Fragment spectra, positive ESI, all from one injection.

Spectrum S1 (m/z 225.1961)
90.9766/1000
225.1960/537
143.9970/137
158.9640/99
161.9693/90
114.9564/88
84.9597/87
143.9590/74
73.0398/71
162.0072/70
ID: The ion is C13H25N2O+. A better scan would help confirm this. Much of the strong signal is not assigned to this ion. Observed at 4.3 min.

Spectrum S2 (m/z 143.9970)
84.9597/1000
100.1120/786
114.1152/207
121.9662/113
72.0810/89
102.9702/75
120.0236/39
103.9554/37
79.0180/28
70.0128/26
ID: Reads as inorganic or metal-containing ion. A better scan would help confirm this. Confidence 0.78. Observed at 3.0 min.

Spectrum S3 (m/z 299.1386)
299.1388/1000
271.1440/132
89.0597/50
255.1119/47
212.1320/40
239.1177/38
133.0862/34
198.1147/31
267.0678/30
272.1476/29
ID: Best ion formula, uncertain: C17H19N2O3+. Confidence 0.83. Observed at 3.6 min.
Assigned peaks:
  299.1388: C17H19N2O3+ (precursor)
  271.1440: C16H19N2O2+ (CO lost)
  255.1119: C15H15N2O2+ (C2H4O lost)
  239.1177: C15H15N2O+ (C2H4O2 lost)
  198.1147: C13H14N2+•

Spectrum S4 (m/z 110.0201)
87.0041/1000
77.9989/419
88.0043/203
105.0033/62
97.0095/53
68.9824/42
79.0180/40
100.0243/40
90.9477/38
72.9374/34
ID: Probably not a sample metabolite as such: magnesium adduct ion, MgC2H4N3O+. Confidence 0.91. Observed at 4.3 min.

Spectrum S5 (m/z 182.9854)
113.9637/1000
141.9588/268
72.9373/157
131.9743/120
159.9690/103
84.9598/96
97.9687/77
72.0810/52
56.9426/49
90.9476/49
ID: Reads as inorganic or metal-containing ion. Confidence 0.80. Observed at 3.9 min.

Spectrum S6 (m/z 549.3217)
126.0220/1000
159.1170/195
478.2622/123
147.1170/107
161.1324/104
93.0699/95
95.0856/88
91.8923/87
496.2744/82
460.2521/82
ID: C26H49N2O8S+; most likely C26H45NO8S as [M+NH4]+. No structure assigned. Confidence 0.74. Observed at 3.2 min.
Assigned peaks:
  496.2744: C26H42NO6S+ (2 H2O + NH3 lost)
  478.2622: C26H40NO5S+ (H9NO3 lost)
  460.2521: C26H38NO4S+ (H11NO4 lost)
  161.1324: C12H17+
  159.1170: C12H15+
  147.1170: C11H15+
  126.0220: C2H8NO3S+
  95.0856: C7H11+
  93.0699: C7H9+
Ranked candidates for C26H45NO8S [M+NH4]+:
  CC(CC(O)C(=O)NCCS(=O)(=O)O)C1CC(O)C2C3C(O)CC4CC(O)CCC4(C)C3CCC12C: 0.15
  CC(CC(O)C(=O)NCCS(=O)(=O)O)C1CCC2C3C(O)C(O)C4CC(O)CCC4(C)C3CCC12C (in silico): 0.08
  not listed: 0.77

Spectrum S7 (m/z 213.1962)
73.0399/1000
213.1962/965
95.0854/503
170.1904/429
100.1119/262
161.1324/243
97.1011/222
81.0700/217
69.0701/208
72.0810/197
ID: C12H25N2O+; most likely C12H24N2O as [M+H]+. No structure assigned. Confidence 0.84. Observed at 3.8 min.
Assigned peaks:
  213.1962: C12H25N2O+ (precursor)
  170.1904: C11H24N+ (HNCO lost)
  100.1119: C6H14N+
  97.1011: C7H13+
  95.0854: C7H11+
  81.0700: C6H9+
  73.0399: C2H5N2O+
  72.0810: C4H10N+
  69.0701: C5H9+

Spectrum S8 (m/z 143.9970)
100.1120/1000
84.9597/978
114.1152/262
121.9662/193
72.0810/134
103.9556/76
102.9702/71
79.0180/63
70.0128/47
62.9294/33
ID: Reads as inorganic or metal-containing ion. A better scan would help confirm this. Confidence 0.78. Observed at 3.6 min.

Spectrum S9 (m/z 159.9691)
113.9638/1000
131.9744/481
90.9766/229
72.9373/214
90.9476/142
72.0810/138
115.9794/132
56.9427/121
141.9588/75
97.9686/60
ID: Reads as inorganic or metal-containing ion. Confidence 0.80. Observed at 4.4 min.

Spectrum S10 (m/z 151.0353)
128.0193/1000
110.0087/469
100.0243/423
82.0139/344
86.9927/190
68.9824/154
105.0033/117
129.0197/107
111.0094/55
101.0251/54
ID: Probably not a sample metabolite as such: magnesium adduct ion, MgC5H7N2O2+. Confidence 0.79. Observed at 4.2 min.

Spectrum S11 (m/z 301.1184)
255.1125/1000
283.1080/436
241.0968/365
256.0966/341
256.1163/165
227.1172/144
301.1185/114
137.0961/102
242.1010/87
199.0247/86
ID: C16H17N2O4+; most likely C16H16N2O4 as [M+H]+. No structure assigned. Confidence 0.80. Observed at 3.2 min.
Assigned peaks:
  301.1185: C16H17N2O4+ (precursor)
  283.1080: C16H15N2O3+ (H2O lost)
  256.0966: C15H14NO3+ (CH3NO lost)
  255.1125: C15H15N2O2+ (CH2O2 lost)
  241.0968: C14H13N2O2+ (C2H4O2 lost)
  227.1172: C14H15N2O+ (C2H2O3 lost)
  137.0961: C9H13O+
Ranked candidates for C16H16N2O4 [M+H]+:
  C=CC1=C(C)C(=CC2=C(C)C(=CCC(=O)O)C(=O)N2)NC1=O (in silico): 0.05
  C=CC1=C(C)C(=O)NC1=CC1=C(C)C(=CCC(=O)O)C(=O)N1 (in silico): 0.05
  not listed: 0.90

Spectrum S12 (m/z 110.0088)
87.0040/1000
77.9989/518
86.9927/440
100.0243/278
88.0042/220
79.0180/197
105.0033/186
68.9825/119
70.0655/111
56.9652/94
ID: Probably not a sample metabolite as such: magnesium adduct ion, MgC3H4NO2+. Confidence 0.96. Observed at 4.0 min.

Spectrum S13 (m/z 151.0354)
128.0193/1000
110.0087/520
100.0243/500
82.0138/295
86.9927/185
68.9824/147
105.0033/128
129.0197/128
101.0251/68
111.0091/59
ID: Probably not a sample metabolite as such: magnesium adduct ion, MgC5H7N2O2+. Confidence 0.79. Observed at 3.3 min.

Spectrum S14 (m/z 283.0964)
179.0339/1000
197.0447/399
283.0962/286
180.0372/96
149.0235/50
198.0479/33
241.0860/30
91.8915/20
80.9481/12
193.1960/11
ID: C17H15O4+; most likely C17H14O4 as [M+H]+. No structure assigned. Confidence 0.88. Observed at 4.3 min.
Assigned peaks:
  283.0962: C17H15O4+ (precursor)
  179.0339: C9H7O4+
  149.0235: C8H5O3+

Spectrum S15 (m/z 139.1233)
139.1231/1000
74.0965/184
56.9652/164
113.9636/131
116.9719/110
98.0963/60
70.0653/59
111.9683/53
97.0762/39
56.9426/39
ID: Best ion formula, uncertain: C8H15N2+. This spectrum alone may not be enough to confirm it. Observed at 4.0 min.

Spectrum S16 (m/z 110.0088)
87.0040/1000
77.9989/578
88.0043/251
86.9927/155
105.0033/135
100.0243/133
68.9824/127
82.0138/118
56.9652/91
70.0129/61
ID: Probably not a sample metabolite as such: magnesium adduct ion, MgC3H4NO2+. A better scan would help confirm this. Confidence 0.94. Observed at 4.2 min.

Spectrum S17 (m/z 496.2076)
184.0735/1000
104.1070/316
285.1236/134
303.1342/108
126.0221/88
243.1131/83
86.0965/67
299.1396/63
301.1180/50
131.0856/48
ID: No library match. Ranked ion formulas (unconfirmed): C26H30N3O7+ (74% of fragment height). Small ions: 104.1070 C5H14NO+, 86.0965 C5H12N+. Observed at 3.3 min.

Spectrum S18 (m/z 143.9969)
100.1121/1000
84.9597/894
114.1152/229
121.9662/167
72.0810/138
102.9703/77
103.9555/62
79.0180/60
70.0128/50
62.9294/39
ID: Reads as inorganic or metal-containing ion. A better scan would help confirm this. Confidence 0.78. Observed at 3.4 min.

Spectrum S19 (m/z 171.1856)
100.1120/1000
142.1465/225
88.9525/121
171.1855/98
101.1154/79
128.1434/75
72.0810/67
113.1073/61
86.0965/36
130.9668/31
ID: C10H23N2+; most likely C10H22N2 as [M+H]+. No structure assigned. Confidence 0.88. Observed at 3.3 min.
Assigned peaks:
  171.1855: C10H23N2+ (precursor)
  128.1434: C8H18N+ (C2H5N lost)
  113.1073: C6H13N2+ (C4H10 lost)
  100.1120: C6H14N+ (C4H9N lost)
  72.0810: C4H10N+ (C6H13N lost)
Ranked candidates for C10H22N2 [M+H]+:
  N,N,N',N'-tetraethylethene-1,2-diamine, CCN(C=CN(CC)CC)CC: 0.17
  not listed: 0.83

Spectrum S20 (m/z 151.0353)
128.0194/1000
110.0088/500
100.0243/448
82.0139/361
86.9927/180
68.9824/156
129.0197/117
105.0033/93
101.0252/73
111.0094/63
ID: Probably not a sample metabolite as such: magnesium adduct ion, MgC5H7N2O2+. Confidence 0.79. Observed at 4.4 min.

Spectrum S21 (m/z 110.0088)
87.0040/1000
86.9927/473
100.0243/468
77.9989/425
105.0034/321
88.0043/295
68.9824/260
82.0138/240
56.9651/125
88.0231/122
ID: Probably not a sample metabolite as such: magnesium adduct ion, MgC3H4NO2+. Confidence 0.96. Observed at 3.5 min.

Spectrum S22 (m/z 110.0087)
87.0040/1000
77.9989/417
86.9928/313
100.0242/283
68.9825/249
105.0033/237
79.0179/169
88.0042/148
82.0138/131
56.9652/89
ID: Probably not a sample metabolite as such: magnesium adduct ion, MgC3H4NO2+. Confidence 0.94. Observed at 3.3 min.

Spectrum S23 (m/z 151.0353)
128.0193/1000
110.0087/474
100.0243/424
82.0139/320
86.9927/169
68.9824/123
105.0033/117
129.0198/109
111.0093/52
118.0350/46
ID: Probably not a sample metabolite as such: magnesium adduct ion, MgC5H7N2O2+. Confidence 0.79. Observed at 3.9 min.

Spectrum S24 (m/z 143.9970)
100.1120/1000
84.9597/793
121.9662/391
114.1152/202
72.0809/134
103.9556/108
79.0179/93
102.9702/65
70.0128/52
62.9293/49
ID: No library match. No confident formula. Small ions: 79.0179 C5H3O+. Observed at 4.0 min.

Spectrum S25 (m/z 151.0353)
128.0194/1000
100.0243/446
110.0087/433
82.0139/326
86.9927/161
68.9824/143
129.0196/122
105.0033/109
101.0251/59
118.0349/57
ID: Probably not a sample metabolite as such: magnesium adduct ion, MgC5H7N2O2+. Confidence 0.79. Observed at 3.5 min.

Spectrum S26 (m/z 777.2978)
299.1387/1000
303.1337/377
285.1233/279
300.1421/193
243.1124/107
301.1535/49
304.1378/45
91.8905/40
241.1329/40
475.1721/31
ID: C39H45N4O13+; most likely C39H44N4O13 as [M+H]+. No structure assigned. Class: Tetrapyrroles and derivatives. Confidence 0.76. Observed at 3.7 min.
Assigned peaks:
  303.1337: C16H19N2O4+
  299.1387: C17H19N2O3+
  285.1233: C16H17N2O3+
  243.1124: C14H15N2O2+

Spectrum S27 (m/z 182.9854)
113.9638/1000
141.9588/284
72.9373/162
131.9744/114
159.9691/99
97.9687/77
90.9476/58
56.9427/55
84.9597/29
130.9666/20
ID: Reads as inorganic or metal-containing ion. Confidence 0.80. Observed at 4.3 min.

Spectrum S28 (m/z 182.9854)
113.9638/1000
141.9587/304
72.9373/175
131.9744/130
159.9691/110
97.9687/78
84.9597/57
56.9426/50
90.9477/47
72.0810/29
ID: Reads as inorganic or metal-containing ion. Confidence 0.80. Observed at 4.1 min.

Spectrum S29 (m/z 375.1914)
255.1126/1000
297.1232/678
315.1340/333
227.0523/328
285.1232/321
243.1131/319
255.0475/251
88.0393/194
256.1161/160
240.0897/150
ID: C20H27N2O5+; most likely C20H26N2O5 as [M+H]+. No structure assigned. Confidence 0.87. Observed at 3.5 min.
Assigned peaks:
  315.1340: C17H19N2O4+ (C3H8O lost)
  297.1232: C17H17N2O3+ (C3H10O2 lost)
  285.1232: C16H17N2O3+ (C4H10O2 lost)
  255.1126: C15H15N2O2+
  243.1131: C14H15N2O2+
  240.0897: C14H12N2O2+•
  88.0393: C3H6NO2+

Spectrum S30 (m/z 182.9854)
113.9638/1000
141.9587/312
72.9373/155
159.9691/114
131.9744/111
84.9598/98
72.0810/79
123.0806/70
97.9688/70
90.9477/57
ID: Reads as inorganic or metal-containing ion. Confidence 0.80. Observed at 3.6 min.

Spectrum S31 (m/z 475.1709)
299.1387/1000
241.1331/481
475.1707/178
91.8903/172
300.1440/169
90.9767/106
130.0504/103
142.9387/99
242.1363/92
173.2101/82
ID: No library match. Ranked ion formulas (unconfirmed): C23H27N2O9+ (50% of fragment height). Losses from the precursor: C6H8O6 to 299.1387. Small ions: 130.0504 C5H8NO3+. Observed at 3.8 min.

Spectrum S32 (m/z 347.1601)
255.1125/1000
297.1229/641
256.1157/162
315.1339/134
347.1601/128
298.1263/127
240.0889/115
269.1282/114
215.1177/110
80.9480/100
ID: C18H23N2O5+; most likely C18H22N2O5 as [M+H]+. No structure assigned. Confidence 0.78. Observed at 3.3 min.
Assigned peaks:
  347.1601: C18H23N2O5+ (precursor)
  315.1339: C17H19N2O4+ (CH4O lost)
  297.1229: C17H17N2O3+ (CH6O2 lost)
  269.1282: C16H17N2O2+ (C2H6O3 lost)
  255.1125: C15H15N2O2+ (C3H8O3 lost)
  240.0889: C14H12N2O2+•
  215.1177: C13H15N2O+

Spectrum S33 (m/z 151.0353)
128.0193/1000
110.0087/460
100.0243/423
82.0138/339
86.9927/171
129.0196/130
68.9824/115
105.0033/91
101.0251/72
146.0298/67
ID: Probably not a sample metabolite as such: magnesium adduct ion, MgC5H7N2O2+. Confidence 0.79. Observed at 4.1 min.

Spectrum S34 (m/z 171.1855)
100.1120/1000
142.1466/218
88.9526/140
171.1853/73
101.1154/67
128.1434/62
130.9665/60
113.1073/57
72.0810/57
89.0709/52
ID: C10H23N2+; most likely C10H22N2 as [M+H]+. No structure assigned. Confidence 0.88. Observed at 3.1 min.
Assigned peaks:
  171.1853: C10H23N2+ (precursor)
  128.1434: C8H18N+ (C2H5N lost)
  113.1073: C6H13N2+ (C4H10 lost)
  100.1120: C6H14N+ (C4H9N lost)
  72.0810: C4H10N+ (C6H13N lost)
Ranked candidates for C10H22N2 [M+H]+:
  N,N,N',N'-tetraethylethene-1,2-diamine, CCN(C=CN(CC)CC)CC: 0.17
  not listed: 0.83

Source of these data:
Organism or sample type: Mus sp.
Mass spectrometer: Q Exactive
Preparation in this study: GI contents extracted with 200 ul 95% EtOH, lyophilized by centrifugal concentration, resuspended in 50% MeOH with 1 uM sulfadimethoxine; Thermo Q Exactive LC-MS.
Material: large intestine lumen contents
Data set: Mice GI lumen contents
Keywords: Metabolomics, Mice, Mice GI contents
MassIVE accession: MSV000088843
